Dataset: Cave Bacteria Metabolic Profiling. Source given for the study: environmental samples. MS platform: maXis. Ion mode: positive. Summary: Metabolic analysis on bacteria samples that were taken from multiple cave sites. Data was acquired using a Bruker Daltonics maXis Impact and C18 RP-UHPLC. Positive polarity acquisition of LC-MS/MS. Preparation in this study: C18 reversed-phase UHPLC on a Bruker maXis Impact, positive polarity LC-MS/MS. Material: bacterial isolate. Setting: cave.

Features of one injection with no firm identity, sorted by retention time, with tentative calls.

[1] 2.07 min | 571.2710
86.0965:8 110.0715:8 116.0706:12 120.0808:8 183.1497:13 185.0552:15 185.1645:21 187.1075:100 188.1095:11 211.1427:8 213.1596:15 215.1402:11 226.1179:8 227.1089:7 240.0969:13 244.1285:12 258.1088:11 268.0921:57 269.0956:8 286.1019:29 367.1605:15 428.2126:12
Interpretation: Low-mass fragments fit 116.0706 C5H10NO2+, 86.0965 C5H12N+. No confident formula. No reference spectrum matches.

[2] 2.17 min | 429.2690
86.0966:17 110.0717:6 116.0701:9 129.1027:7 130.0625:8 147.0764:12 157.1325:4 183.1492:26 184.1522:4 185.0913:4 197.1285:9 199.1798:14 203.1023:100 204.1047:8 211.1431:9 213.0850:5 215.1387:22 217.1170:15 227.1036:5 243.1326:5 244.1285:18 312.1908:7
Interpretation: Tentative composition C20H37N4O6+. Estimated probability 0.59.
Assigned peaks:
86.0966 C5H12N+
110.0717 C5H8N3+
116.0701 C5H10NO2+
129.1027 C6H13N2O+
147.0764 C5H11N2O3+
157.1325 C8H17N2O+
183.1492 C10H19N2O+
185.0913 C8H13N2O3+
197.1285 C10H17N2O2+
199.1798 C11H23N2O+
203.1023 C8H15N2O4+
211.1431 C11H19N2O2+
215.1387 C10H19N2O3+
217.1170 C9H17N2O4+
227.1036 C10H15N2O4+
244.1285 C10H18N3O4+
312.1908 C15H26N3O4+

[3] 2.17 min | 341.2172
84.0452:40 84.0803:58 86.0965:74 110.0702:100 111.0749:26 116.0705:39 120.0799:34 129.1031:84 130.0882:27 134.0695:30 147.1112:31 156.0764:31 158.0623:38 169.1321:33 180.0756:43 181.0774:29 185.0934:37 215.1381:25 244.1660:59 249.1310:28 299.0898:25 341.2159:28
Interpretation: Tentative composition C16H29N4O4+. A better scan would help confirm this. Estimated probability 0.72.
Assigned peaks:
84.0452 C4H6NO+
84.0803 C5H10N+
86.0965 C5H12N+
110.0702 C5H8N3+
116.0705 C5H10NO2+
120.0799 C8H10N+
129.1031 C6H13N2O+
130.0882 C6H12NO2+
147.1112 C6H15N2O2+
156.0764 C6H10N3O2+
169.1321 C9H17N2O+
180.0756 C8H10N3O2+
181.0774 C12H9N2+
185.0934 C8H13N2O3+
215.1381 C10H19N2O3+
244.1660 C11H22N3O3+ (C5H7NO lost)
341.2159 C16H29N4O4+ precursor

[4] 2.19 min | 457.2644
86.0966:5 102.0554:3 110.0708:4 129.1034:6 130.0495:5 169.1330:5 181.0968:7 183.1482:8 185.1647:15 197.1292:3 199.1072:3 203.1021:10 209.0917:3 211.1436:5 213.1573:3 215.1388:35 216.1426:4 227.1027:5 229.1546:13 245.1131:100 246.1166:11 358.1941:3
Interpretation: Likely formula C21H36N4O7 ([M+H]+, ion C21H37N4O7+). Estimated probability 0.81.
Assigned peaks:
86.0966 C5H12N+
129.1034 C6H13N2O+
130.0495 C5H8NO3+
169.1330 C9H17N2O+
181.0968 C9H13N2O2+
183.1482 C10H19N2O+
185.1647 C10H21N2O+
203.1021 C8H15N2O4+
211.1436 C11H19N2O2+
215.1388 C10H19N2O3+
227.1027 C10H15N2O4+
229.1546 C11H21N2O3+
245.1131 C10H17N2O5+

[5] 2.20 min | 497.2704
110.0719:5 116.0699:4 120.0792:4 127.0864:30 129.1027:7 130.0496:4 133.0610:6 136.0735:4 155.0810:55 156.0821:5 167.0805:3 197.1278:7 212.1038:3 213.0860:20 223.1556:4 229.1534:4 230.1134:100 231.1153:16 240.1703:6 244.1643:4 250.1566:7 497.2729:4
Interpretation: Tentatively CCC(C)C(NC(=O)C1CCCN1C(=O)CN)C(=O)N1CCCC1C(=O)NC(CC(N)=O)C(=O)O or a related isomer (C22H36N6O7, [M+H]+). Class: Polypeptides. Estimated probability 0.52.
Structure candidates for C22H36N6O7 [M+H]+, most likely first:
CCC(C)C(NC(=O)C1CCCN1C(=O)CN)C(=O)N1CCCC1C(=O)NC(CC(N)=O)C(=O)O: 30%
CC(C)CC(NC(=O)C1CCCN1C(=O)CN)C(=O)N1CCCC1C(=O)NC(CC(N)=O)C(=O)O (in silico): 10%
none of these: 60%
Assigned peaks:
110.0719 C5H8N3+
116.0699 C5H10NO2+
127.0864 C6H11N2O+
129.1027 C6H13N2O+
130.0496 C5H8NO3+
133.0610 C4H9N2O3+
155.0810 C7H11N2O2+
197.1278 C10H17N2O2+
229.1534 C11H21N2O3+
230.1134 C9H16N3O4+
240.1703 C12H22N3O2+
497.2729 C22H37N6O7+ precursor

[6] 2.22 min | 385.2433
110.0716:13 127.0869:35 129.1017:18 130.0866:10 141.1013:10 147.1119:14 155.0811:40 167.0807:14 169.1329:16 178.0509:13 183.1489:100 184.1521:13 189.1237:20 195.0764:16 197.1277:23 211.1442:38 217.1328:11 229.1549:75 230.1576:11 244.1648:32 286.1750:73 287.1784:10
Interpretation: Likely formula C18H32N4O5 ([M+H]+, ion C18H33N4O5+). Class: Polypeptides. A better scan would help confirm this. Estimated probability 0.87.
Structure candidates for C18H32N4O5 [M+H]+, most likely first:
CC(N)C(=O)N1CCCC1C(=O)NC(C(=O)NC(C(=O)O)C(C)C)C(C)C (in silico): 13%
none of these: 87%
Assigned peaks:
110.0716 C5H8N3+
127.0869 C6H11N2O+
129.1017 C6H13N2O+
130.0866 C6H12NO2+
141.1013 C7H13N2O+
147.1119 C6H15N2O2+
155.0811 C7H11N2O2+
167.0807 C8H11N2O2+
169.1329 C9H17N2O+
178.0509 C9H8NO3+
183.1489 C10H19N2O+
189.1237 C8H17N2O3+
195.0764 C9H11N2O3+
197.1277 C10H17N2O2+
211.1442 C11H19N2O2+
229.1549 C11H21N2O3+
244.1648 C11H22N3O3+
286.1750 C13H24N3O4+ (C5H9NO lost)

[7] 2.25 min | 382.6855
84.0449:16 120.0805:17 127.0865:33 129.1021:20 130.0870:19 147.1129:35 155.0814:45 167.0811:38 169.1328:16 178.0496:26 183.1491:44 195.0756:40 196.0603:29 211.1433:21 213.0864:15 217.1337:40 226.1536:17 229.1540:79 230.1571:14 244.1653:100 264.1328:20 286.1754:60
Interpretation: No confident formula. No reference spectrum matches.

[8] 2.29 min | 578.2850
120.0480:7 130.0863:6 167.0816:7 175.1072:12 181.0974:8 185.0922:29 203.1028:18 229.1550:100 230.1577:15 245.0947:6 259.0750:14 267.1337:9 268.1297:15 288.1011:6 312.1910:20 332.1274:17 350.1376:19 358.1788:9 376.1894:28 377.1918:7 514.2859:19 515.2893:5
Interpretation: Likely formula C24H43N5O9S ([M+H]+, ion C24H44N5O9S+). Estimated probability 0.87.
Assigned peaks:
120.0480 C4H10NOS+
130.0863 C6H12NO2+
167.0816 C8H11N2O2+
175.1072 C7H15N2O3+
181.0974 C9H13N2O2+
185.0922 C8H13N2O3+
203.1028 C8H15N2O4+
229.1550 C11H21N2O3+
267.1337 C13H19N2O4+

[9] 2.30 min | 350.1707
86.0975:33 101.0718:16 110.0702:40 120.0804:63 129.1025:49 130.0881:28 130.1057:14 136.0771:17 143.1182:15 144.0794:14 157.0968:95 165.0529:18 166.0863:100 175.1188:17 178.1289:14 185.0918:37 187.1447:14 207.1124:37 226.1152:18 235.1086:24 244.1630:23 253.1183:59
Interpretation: Tentative composition C17H24N3O5+. Estimated probability 0.58.
Assigned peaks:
86.0975 C5H12N+
101.0718 C4H9N2O+
110.0702 C5H8N3+
120.0804 C8H10N+
129.1025 C6H13N2O+
130.0881 C6H12NO2+
136.0771 C8H10NO+
143.1182 C7H15N2O+
144.0794 C10H10N+
157.0968 C7H13N2O2+
166.0863 C9H12NO2+
185.0918 C8H13N2O3+
187.1447 C9H19N2O2+
207.1124 C11H15N2O2+
235.1086 C12H15N2O3+
253.1183 C12H17N2O4+ (C5H7NO lost)

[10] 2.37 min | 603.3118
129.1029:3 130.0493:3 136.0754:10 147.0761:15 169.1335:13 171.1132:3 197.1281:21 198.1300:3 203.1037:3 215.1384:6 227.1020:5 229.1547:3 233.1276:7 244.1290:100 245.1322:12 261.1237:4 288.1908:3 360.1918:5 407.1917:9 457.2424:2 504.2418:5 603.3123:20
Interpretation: [M+H]+ of C29H42N6O8; probably CC(C)C(N)C(=O)N1CCCC1C(=O)NC(Cc1ccc(O)cc1)C(=O)N1CCCC1C(=O)NC(CCC(N)=O)C(=O)O or a near isomer. Class: Polypeptides. Estimated probability 0.76.
Structure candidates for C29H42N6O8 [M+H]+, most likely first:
CC(C)C(N)C(=O)N1CCCC1C(=O)NC(Cc1ccc(O)cc1)C(=O)N1CCCC1C(=O)NC(CCC(N)=O)C(=O)O: 76%
none of these: 24%
Assigned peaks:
136.0754 C8H10NO+
147.0761 C5H11N2O3+
169.1335 C9H17N2O+
197.1281 C10H17N2O2+
215.1384 C10H19N2O3+
233.1276 C13H17N2O2+
244.1290 C10H18N3O4+
261.1237 C14H17N2O3+
504.2418 C24H34N5O7+ (C5H9NO lost)
603.3123 C29H43N6O8+ precursor

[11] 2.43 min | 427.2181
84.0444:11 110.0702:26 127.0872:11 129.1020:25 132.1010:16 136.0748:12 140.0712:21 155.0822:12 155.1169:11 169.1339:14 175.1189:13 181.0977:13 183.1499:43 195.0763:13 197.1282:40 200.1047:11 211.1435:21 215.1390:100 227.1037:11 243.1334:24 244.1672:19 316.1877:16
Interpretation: Likely formula C19H30N4O7 ([M+H]+, ion C19H31N4O7+). Estimated probability 0.74.
Assigned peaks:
84.0444 C4H6NO+
110.0702 C5H8N3+
127.0872 C6H11N2O+
129.1020 C6H13N2O+
132.1010 C6H14NO2+
136.0748 C8H10NO+
140.0712 C7H10NO2+
155.0822 C7H11N2O2+
155.1169 C8H15N2O+
169.1339 C9H17N2O+
175.1189 C6H15N4O2+
181.0977 C9H13N2O2+
183.1499 C10H19N2O+
195.0763 C9H11N2O3+
197.1282 C10H17N2O2+
211.1435 C11H19N2O2+
215.1390 C10H19N2O3+
227.1037 C10H15N2O4+
243.1334 C11H19N2O4+
316.1877 C14H26N3O5+

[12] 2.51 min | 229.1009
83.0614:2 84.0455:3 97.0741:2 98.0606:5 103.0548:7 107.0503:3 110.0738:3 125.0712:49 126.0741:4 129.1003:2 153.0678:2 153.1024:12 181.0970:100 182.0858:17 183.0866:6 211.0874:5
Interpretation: Tentatively cyclo(methionylpropyl), CSCCC1NC(=O)C2CCCN2C1=O or a related isomer (C10H16N2O2S, [M+H]+). Estimated probability 0.56.
Structure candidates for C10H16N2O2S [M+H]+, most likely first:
cyclo(methionylpropyl), CSCCC1NC(=O)C2CCCN2C1=O: 56%
none of these: 44%
Assigned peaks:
98.0606 C5H8NO+
103.0548 C8H7+
125.0712 C6H9N2O+
153.1024 C8H13N2O+ (C2H4OS lost)
181.0970 C9H13N2O2+ (CH4S lost)

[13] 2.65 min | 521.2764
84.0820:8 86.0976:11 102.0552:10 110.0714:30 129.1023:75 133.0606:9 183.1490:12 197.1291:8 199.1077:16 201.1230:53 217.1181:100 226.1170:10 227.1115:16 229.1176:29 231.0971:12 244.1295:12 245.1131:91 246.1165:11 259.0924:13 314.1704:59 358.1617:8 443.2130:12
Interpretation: Low-mass fragments fit 102.0552 C4H8NO2+, 86.0976 C5H12N+, 84.0820 C5H10N+. No confident formula. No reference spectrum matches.

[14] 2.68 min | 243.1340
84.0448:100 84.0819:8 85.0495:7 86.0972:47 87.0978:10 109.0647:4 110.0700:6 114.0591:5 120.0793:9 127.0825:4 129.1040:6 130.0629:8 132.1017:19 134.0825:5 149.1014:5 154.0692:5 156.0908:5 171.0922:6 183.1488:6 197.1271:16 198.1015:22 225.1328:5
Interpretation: Likely formula C11H18N2O4 ([M+H]+, ion C11H19N2O4+). Class: Carboxylic acids and derivatives. Estimated probability 0.83.
Structure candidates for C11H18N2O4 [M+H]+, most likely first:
Pyroglutamylleucine, CC(C)CC(NC(=O)C1CCC(=O)N1)C(=O)O: 18%
none of these: 82%
Assigned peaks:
84.0448 C4H6NO+
84.0819 C5H10N+
86.0972 C5H12N+
109.0647 C7H9O+
120.0793 C8H10N+
129.1040 C6H13N2O+
132.1017 C6H14NO2+
134.0825 C5H12NO3+
171.0922 C11H11N2+ (H8O4 lost)
197.1271 C10H17N2O2+ (CH2O2 lost)

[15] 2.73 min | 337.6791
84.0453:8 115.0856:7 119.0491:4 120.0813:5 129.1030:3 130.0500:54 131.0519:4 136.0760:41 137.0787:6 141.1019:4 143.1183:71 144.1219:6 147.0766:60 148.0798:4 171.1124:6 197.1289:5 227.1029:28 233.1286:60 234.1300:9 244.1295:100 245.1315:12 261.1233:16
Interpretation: Low-mass fragments fit 115.0856 C5H11N2O+, 84.0453 C4H6NO+. No confident formula. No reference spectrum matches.

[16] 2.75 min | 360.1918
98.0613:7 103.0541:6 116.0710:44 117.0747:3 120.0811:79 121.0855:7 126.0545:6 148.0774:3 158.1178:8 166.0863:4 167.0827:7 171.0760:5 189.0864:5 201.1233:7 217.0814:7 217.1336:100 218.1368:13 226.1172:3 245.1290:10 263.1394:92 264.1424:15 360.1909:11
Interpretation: Tentatively Pro-Phe-Pro, O=C(NC(Cc1ccccc1)C(=O)N1CCCC1C(=O)O)C1CCCN1 or a related isomer (C19H25N3O4, [M+H]+). Class: Polypeptides. Estimated probability 0.56.
Structure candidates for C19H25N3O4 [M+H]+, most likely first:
Pro-Phe-Pro, O=C(NC(Cc1ccccc1)C(=O)N1CCCC1C(=O)O)C1CCCN1: 56%
Phe-Pro-Pro, NC(Cc1ccccc1)C(=O)N1CCCC1C(=O)N1CCCC1C(=O)O: 8%
none of these: 36%
Assigned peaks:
98.0613 C5H8NO+
103.0541 C8H7+
116.0710 C5H10NO2+
120.0811 C8H10N+
126.0545 C6H8NO2+
158.1178 C8H16NO2+
167.0827 C8H11N2O2+
171.0760 C7H11N2O3+
189.0864 C7H13N2O4+
201.1233 C9H17N2O3+
217.1336 C13H17N2O+
245.1290 C14H17N2O2+
263.1394 C14H19N2O3+ (C5H7NO lost)
360.1909 C19H26N3O4+ precursor

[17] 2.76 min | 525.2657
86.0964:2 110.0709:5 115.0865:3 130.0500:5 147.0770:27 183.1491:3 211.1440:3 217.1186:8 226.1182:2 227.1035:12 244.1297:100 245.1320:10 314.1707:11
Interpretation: Likely formula C23H36N6O8 ([M+H]+, ion C23H37N6O8+). Class: Polypeptides. Estimated probability 0.88.
Structure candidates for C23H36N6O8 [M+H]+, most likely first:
CC(C)CC(NC(=O)CNC(=O)C1CCC(=O)N1)C(=O)N1CCCC1C(=O)NC(CCC(N)=O)C(=O)O (in silico): 6%
CCC(C)C(NC(=O)CNC(=O)C1CCC(=O)N1)C(=O)N1CCCC1C(=O)NC(CCC(N)=O)C(=O)O (in silico): 4%
none of these: 90%
Assigned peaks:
110.0709 C5H8N3+
130.0500 C5H8NO3+
147.0770 C5H11N2O3+
244.1297 C10H18N3O4+

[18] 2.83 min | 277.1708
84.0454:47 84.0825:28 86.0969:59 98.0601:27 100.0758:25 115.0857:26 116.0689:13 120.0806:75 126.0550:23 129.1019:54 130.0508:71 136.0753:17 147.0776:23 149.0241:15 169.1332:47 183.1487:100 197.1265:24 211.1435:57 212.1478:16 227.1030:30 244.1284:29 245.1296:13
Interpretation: Low-mass fragments fit 116.0689 C5H10NO2+, 115.0857 C5H11N2O+, 86.0969 C5H12N+, 84.0825 C5H10N+, 84.0454 C4H6NO+. Commonly read as 86.0969 (leucine or isoleucine immonium), 84.0825 (lysine or pipecolate immonium), 84.0454 (glutamate or glutamine fragment), though other structures fit. No confident formula. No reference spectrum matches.

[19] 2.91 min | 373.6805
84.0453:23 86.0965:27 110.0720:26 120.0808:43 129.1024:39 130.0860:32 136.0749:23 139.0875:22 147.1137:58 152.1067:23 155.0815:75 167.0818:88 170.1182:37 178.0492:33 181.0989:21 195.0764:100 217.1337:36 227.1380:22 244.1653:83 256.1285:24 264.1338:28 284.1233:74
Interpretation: Low-mass fragments fit 86.0965 C5H12N+, 84.0453 C4H6NO+. Commonly read as 86.0965 (leucine or isoleucine immonium), 84.0453 (glutamate or glutamine fragment), though other structures fit. No confident formula. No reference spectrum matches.

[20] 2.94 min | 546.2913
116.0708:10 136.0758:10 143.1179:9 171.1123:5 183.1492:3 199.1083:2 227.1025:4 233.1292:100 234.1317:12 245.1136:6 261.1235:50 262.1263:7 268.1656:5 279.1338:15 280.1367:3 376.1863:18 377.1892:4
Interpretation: Tentatively CC(N)C(=O)NC(C(=O)N1CCCC1C(=O)NC(Cc1ccc(O)cc1)C(=O)N1CCCC1C(=O)O)C(C)C or a related isomer (C27H39N5O7, [M+H]+). Class: Polypeptides. Estimated probability 0.64.
Structure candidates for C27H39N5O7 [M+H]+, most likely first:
CC(N)C(=O)NC(C(=O)N1CCCC1C(=O)NC(Cc1ccc(O)cc1)C(=O)N1CCCC1C(=O)O)C(C)C: 64%
none of these: 36%
Assigned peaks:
116.0708 C5H10NO2+
136.0758 C8H10NO+
143.1179 C7H15N2O+
171.1123 C8H15N2O2+
227.1025 C10H15N2O4+
233.1292 C13H17N2O2+
245.1136 C10H17N2O5+
261.1235 C14H17N2O3+
268.1656 C13H22N3O3+
279.1338 C14H19N2O4+

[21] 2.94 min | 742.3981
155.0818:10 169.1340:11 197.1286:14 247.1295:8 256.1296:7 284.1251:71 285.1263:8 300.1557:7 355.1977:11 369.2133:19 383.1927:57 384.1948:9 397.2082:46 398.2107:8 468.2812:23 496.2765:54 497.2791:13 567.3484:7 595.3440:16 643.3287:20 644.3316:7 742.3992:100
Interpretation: Tentatively CCC(C)C(NC(=O)C(CCC(=O)O)NC(=O)CNC(=O)C1CCCN1C(=O)C(N)C(C)C)C(=O)NC(C(=O)NC(CCC(=O)O)C(=O)O)C(C)C or a related isomer (C33H55N7O12, [M+H]+). Estimated probability 0.62.
Structure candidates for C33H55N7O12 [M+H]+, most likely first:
CCC(C)C(NC(=O)C(CCC(=O)O)NC(=O)CNC(=O)C1CCCN1C(=O)C(N)C(C)C)C(=O)NC(C(=O)NC(CCC(=O)O)C(=O)O)C(C)C: 62%
CC(C)CC(NC(=O)C(CCC(=O)O)NC(=O)CNC(=O)C1CCCN1C(=O)C(N)C(C)C)C(=O)NC(C(=O)NC(CCC(=O)O)C(=O)O)C(C)C (in silico): 3%
none of these: 35%
Assigned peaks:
155.0818 C7H11N2O2+
169.1340 C9H17N2O+
197.1286 C10H17N2O2+
643.3287 C28H47N6O11+ (C5H9NO lost)
742.3992 C33H56N7O12+ precursor

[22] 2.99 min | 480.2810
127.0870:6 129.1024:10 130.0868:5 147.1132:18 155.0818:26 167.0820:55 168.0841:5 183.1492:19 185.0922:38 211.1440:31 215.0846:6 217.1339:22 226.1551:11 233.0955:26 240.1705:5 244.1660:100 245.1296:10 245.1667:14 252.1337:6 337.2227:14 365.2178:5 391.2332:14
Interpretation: Tentatively CCC(C)C(NC(=O)C1CCCN1C(=O)CNC(=O)C1CCCN1)C(=O)N1CCCC1C(=O)O or a related isomer (C23H37N5O6, [M+H]+). Class: Polypeptides. Estimated probability 0.50.
Structure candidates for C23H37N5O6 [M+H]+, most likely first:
CCC(C)C(NC(=O)C1CCCN1C(=O)CNC(=O)C1CCCN1)C(=O)N1CCCC1C(=O)O: 10%
none of these: 90%
Assigned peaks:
127.0870 C6H11N2O+
129.1024 C6H13N2O+
130.0868 C6H12NO2+
147.1132 C6H15N2O2+
155.0818 C7H11N2O2+
167.0820 C8H11N2O2+
183.1492 C10H19N2O+
185.0922 C8H13N2O3+
211.1440 C11H19N2O2+
215.0846 C17H11+
217.1339 C13H17N2O+
226.1551 C11H20N3O2+
233.0955 C17H13O+
240.1705 C12H22N3O2+
244.1660 C11H22N3O3+
245.1296 C14H17N2O2+
252.1337 C12H18N3O3+
337.2227 C17H29N4O3+
365.2178 C18H29N4O4+
391.2332 C20H31N4O4+ (C3H7NO2 lost)
